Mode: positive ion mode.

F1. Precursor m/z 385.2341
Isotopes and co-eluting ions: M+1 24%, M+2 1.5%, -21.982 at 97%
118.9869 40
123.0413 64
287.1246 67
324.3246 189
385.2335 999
Ion formula probably C22H34NaO4+. Retention time: 16.3 min.

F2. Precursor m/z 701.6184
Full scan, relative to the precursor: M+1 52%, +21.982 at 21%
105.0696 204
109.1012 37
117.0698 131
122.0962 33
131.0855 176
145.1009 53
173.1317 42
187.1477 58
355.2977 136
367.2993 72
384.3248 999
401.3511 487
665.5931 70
Ion formula probably C44H81N2O4+. Class: Fatty Acyls. Estimated probability 0.67. Retention time: 16.4 min.
Possible structures for C44H80N2O4 [M+H]+ (probability): CCCCCCC(O)CCCCCCCCCCC(=O)NCc1cccc(CNC(=O)CCCCCCCCCCC(O)CCCCCC)c1, p=0.47; not listed, p=0.53
Peak assignments: m/z 401.3511 C26H45N2O+; m/z 384.3248 C26H42NO+; m/z 367.2993 C26H39O+; m/z 355.2977 C25H39O+; m/z 187.1477 C14H19+; m/z 173.1317 C13H17+; m/z 145.1009 C11H13+; m/z 131.0855 C10H11+; m/z 117.0698 C9H9+; m/z 105.0696 C8H9+

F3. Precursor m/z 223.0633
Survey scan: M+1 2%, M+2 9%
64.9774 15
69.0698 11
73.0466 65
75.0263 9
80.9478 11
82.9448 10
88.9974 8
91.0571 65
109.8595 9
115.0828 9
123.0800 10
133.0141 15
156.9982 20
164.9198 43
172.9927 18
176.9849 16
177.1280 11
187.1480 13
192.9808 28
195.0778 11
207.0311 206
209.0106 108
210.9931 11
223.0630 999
Likely siloxane background ion. Estimated probability 0.95. Retention time: 16.4 min.

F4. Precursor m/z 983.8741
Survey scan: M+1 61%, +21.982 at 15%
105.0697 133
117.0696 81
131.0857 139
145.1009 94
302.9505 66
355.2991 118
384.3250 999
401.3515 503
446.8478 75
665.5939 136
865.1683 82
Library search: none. Formula: undetermined. Fragments with one fitting formula: 145.1009 C11H13+, 131.0857 C10H11+, 117.0696 C9H9+, 105.0697 C8H9+. Retention time: 16.4 min.

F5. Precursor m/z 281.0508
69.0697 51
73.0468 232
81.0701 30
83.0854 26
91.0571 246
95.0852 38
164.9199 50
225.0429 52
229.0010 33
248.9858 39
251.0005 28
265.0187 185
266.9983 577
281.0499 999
Likely siloxane background ion. Estimated probability 0.95. Retention time: 16.4 min.

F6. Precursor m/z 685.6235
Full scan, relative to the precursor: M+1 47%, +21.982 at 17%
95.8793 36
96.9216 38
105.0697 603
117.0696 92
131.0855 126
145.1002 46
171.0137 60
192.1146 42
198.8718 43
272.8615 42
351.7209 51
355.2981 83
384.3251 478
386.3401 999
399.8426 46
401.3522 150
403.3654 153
Ion formula probably C44H81N2O3+. Estimated probability 0.67. Retention time: 16.4 min.
Possible structures for C44H80N2O3 [M+H]+ (probability): CCCCCCCCCCCCCCCCCC(=O)NCc1cccc(CNC(=O)CCCCCCCCCCC(O)CCCCCC)c1, p=0.15; CCCCCCCCCCCCCCCCCC(=O)NCc1ccc(CNC(=O)CCCCCCCCCCC(O)CCCCCC)cc1 (in silico), p=0.04; not listed, p=0.81
Peak assignments: m/z 401.3522 C26H45N2O+; m/z 386.3401 C26H44NO+; m/z 384.3251 C26H42NO+; m/z 355.2981 C25H39O+; m/z 145.1002 C11H13+; m/z 131.0855 C10H11+; m/z 117.0696 C9H9+; m/z 105.0697 C8H9+

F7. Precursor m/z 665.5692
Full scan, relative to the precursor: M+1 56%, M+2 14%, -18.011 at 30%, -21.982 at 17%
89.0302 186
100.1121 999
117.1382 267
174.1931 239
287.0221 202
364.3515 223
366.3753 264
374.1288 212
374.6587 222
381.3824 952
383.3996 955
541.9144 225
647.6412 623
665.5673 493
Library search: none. Formula: undetermined. Fragments with one fitting formula: 117.1382 C6H17N2+, 100.1121 C6H14N+. Retention time: 16.4 min.

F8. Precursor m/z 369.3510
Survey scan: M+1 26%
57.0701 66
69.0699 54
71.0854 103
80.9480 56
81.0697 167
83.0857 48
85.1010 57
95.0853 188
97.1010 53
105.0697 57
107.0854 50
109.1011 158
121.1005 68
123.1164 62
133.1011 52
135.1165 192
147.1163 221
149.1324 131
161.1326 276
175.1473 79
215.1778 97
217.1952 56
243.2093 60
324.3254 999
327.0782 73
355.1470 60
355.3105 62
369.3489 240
Ion formula C27H45+; adduct and structure open. Estimated probability 1.00. Retention time: 16.5 min.
Possible structures (probability): Cholesterol, CC(C)CCCC(C)C1CCC2C3CC=C4CC(O)CCC4(C)C3CCC12C as [M+H-H2O]+, p=0.19; 5-beta-cholestan-3-beta,6-beta-diol, CC(C)CCCC(C)C1CCC2C3CC(O)C4CC(O)CCC4(C)C3CCC12C as [M+H-2H2O]+, p=0.10; CC(C)CCCC(C)C1CCC2C3CCC4CC(O)CC(O)C4(C)C3CCC12C as [M+H-2H2O]+, p=0.07; 5beta-cholestane-3alpha,7alpha-diol, CC(C)CCCC(C)C1CCC2C3C(O)CC4CC(O)CCC4(C)C3CCC12C as [M+H-2H2O]+, p=0.05; CC(CCC(C)(C)C)C1CCC2C3CC(O)C4CC(O)CCC4(C)C3CCC12C as [M+H-2H2O]+, p=0.04; not listed, p=0.55
Peak assignments: m/z 369.3489 precursor; m/z 243.2093 C18H27+; m/z 217.1952 C16H25+; m/z 175.1473 C13H19+; m/z 161.1326 C12H17+; m/z 149.1324 C11H17+; m/z 147.1163 C11H15+; m/z 135.1165 C10H15+; m/z 133.1011 C10H13+; m/z 123.1164 C9H15+; m/z 121.1005 C9H13+; m/z 109.1011 C8H13+; m/z 107.0854 C8H11+; m/z 105.0697 C8H9+; m/z 97.1010 C7H13+; m/z 95.0853 C7H11+; m/z 85.1010 C6H13+; m/z 83.0857 C6H11+; m/z 81.0697 C6H9+; m/z 71.0854 C5H11+; m/z 69.0699 C5H9+; m/z 57.0701 C4H9+

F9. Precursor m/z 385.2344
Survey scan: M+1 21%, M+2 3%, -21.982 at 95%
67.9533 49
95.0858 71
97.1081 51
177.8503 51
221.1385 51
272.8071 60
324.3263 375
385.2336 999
Ion formula probably C22H34NaO4+. A better scan would help confirm this. Retention time: 16.5 min.

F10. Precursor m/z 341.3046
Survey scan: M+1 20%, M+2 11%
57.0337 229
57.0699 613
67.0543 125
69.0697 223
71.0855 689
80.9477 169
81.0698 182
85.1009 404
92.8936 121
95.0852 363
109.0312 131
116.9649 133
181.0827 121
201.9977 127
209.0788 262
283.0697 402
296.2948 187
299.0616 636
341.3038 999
Tentatively the lipid MG 18:0 (C21H42O4, [M+H-H2O]+). Estimated probability 0.55. Retention time: 16.5 min.
Peak assignments: m/z 341.3038 precursor; m/z 95.0852 C7H11+; m/z 85.1009 C6H13+; m/z 81.0698 C6H9+; m/z 71.0855 C5H11+; m/z 69.0697 C5H9+; m/z 67.0543 C5H7+; m/z 57.0699 C4H9+; m/z 57.0337 C3H5O+

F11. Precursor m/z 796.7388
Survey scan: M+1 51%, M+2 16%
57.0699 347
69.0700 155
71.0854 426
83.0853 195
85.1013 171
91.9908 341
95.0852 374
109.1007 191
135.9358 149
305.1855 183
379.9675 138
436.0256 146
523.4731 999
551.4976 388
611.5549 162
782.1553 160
Ion formula probably C49H98NO6+. Retention time: 16.5 min.
Peak assignments: m/z 523.4731 C33H63O4+; m/z 109.1007 C8H13+; m/z 95.0852 C7H11+; m/z 85.1013 C6H13+; m/z 83.0853 C6H11+; m/z 71.0854 C5H11+; m/z 69.0700 C5H9+; m/z 57.0699 C4H9+

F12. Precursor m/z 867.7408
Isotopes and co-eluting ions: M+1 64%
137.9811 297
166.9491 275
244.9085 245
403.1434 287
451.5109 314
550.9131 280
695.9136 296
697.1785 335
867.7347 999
Ion formula C54H100NaO6+; adduct and structure open. Another ion of the same compound would help confirm this. Much of the strong signal is not assigned to this ion. Retention time: 16.5 min.

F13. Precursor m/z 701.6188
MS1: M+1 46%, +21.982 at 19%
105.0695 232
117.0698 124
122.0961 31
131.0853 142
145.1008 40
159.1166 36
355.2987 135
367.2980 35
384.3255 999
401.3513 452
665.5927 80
Ion formula probably C44H81N2O4+. Class: Fatty Acyls. Estimated probability 0.67. Retention time: 16.5 min.
Possible structures for C44H80N2O4 [M+H]+ (probability): CCCCCCC(O)CCCCCCCCCCC(=O)NCc1cccc(CNC(=O)CCCCCCCCCCC(O)CCCCCC)c1, p=0.47; not listed, p=0.53
Peak assignments: m/z 401.3513 C26H45N2O+; m/z 384.3255 C26H42NO+; m/z 355.2987 C25H39O+; m/z 145.1008 C11H13+; m/z 131.0853 C10H11+; m/z 117.0698 C9H9+; m/z 105.0695 C8H9+

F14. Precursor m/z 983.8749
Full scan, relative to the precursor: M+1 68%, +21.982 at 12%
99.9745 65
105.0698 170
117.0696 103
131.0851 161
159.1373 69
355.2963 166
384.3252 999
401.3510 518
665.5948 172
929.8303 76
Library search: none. Formula: undetermined. Fragments with one fitting formula: 131.0851 C10H11+, 117.0696 C9H9+, 105.0698 C8H9+. Retention time: 16.5 min.

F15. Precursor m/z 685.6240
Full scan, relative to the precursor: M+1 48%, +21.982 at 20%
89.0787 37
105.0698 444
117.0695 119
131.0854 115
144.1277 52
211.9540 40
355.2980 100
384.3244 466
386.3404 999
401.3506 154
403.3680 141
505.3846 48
Ion formula probably C44H81N2O3+. Estimated probability 0.67. Retention time: 16.5 min.
Possible structures for C44H80N2O3 [M+H]+ (probability): CCCCCCCCCCCCCCCCCC(=O)NCc1cccc(CNC(=O)CCCCCCCCCCC(O)CCCCCC)c1, p=0.15; CCCCCCCCCCCCCCCCCC(=O)NCc1ccc(CNC(=O)CCCCCCCCCCC(O)CCCCCC)cc1 (in silico), p=0.04; not listed, p=0.81
Peak assignments: m/z 403.3680 C26H47N2O+; m/z 401.3506 C26H45N2O+; m/z 386.3404 C26H44NO+; m/z 384.3244 C26H42NO+; m/z 355.2980 C25H39O+; m/z 131.0854 C10H11+; m/z 117.0695 C9H9+; m/z 105.0698 C8H9+

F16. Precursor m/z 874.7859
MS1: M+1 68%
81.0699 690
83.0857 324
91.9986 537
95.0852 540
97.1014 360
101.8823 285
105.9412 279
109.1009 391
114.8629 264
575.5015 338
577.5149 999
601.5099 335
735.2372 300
Ion formula C55H104NO6+; adduct and structure open. Class: Glycerolipids. Estimated probability 1.00. Retention time: 16.5 min.
Peak assignments: m/z 575.5015 C37H67O4+; m/z 109.1009 C8H13+; m/z 97.1014 C7H13+; m/z 95.0852 C7H11+; m/z 83.0857 C6H11+; m/z 81.0699 C6H9+

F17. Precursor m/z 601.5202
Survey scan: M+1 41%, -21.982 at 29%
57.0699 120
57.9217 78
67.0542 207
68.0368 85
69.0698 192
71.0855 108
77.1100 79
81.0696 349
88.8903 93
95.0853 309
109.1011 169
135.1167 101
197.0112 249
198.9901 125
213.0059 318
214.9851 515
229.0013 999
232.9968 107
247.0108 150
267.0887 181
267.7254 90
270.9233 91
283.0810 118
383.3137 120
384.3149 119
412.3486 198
Ion formula C39H69O4+; adduct and structure open. A better scan would help confirm this. Much of the strong signal is not assigned to this ion. Retention time: 16.5 min.

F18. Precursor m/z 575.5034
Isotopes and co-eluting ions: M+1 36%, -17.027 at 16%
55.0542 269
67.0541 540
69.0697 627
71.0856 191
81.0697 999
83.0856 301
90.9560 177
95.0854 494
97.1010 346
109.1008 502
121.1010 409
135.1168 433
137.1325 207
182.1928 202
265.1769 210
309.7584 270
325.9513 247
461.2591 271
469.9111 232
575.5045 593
C37H67O4+; most likely C37H68O5 as [M+H-H2O]+. No structure assigned. A better scan would help confirm this. Estimated probability 0.70. Retention time: 16.5 min.
Peak assignments: m/z 575.5045 precursor; m/z 137.1325 C10H17+; m/z 135.1168 C10H15+; m/z 121.1010 C9H13+; m/z 109.1008 C8H13+; m/z 97.1010 C7H13+; m/z 95.0854 C7H11+; m/z 83.0856 C6H11+; m/z 81.0697 C6H9+; m/z 71.0856 C5H11+; m/z 69.0697 C5H9+; m/z 67.0541 C5H7+; m/z 55.0542 C4H7+

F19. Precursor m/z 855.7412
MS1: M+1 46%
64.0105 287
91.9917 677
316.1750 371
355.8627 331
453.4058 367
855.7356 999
Ion formula C53H100NaO6+; adduct and structure open. Another ion of the same compound would help confirm this. Much of the strong signal is not assigned to this ion. Retention time: 16.5 min.

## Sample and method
Sample origin: Homo sapiens
Acquired on: Thermo Q Exactive Orbitrap
Genotype: wild type
Material: lung cancer cells
Method: reversed phase C18, positive mode
Time: 24 hours
Strain: A549
Run details: treatment: 10pc FBS and [U-13C6] glucose
Data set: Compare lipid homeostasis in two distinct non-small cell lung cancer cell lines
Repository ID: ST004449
